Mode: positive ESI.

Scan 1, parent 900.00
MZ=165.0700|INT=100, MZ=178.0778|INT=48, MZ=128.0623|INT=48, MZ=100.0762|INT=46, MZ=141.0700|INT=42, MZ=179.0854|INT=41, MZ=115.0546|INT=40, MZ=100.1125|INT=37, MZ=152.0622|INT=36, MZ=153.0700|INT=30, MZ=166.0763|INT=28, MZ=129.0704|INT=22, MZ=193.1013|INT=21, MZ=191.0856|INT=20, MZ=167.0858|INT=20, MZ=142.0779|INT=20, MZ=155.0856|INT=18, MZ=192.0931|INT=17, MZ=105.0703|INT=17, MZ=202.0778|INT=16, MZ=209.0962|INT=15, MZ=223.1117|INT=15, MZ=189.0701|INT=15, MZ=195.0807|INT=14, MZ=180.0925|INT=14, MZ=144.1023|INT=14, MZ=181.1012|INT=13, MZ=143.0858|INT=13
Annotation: Low-mass fragments fit 155.0856 C12H11+, 144.1023 C7H14NO2+, 143.0858 C11H11+, 141.0700 C11H9+, 129.0704 C10H9+, 115.0546 C9H7+, 105.0703 C8H9+, 100.1125 C6H14N+, 100.0762 C5H10NO+. No confident formula. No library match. Elutes at 2.0 min.

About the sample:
Acquired on: Q Exactive HF
Preparation in this study: Mixture of known natural product standards analysed on a Q Exactive HF with DDA MS/MS or all-ion fragmentation.
Study design: A mixture of known natural products was analysed to compare data-dependent MS/MS acquisition with all-ion fragmentation on the same instrument. The runs differ only in acquisition mode.
Sample metadata: run type: standard; method: all ion fragmentation (AIF), Q Exactive HF; material: mixture of known natural products
Dataset: DDA MS/MS and AIF of a mixture of known Natural Products.
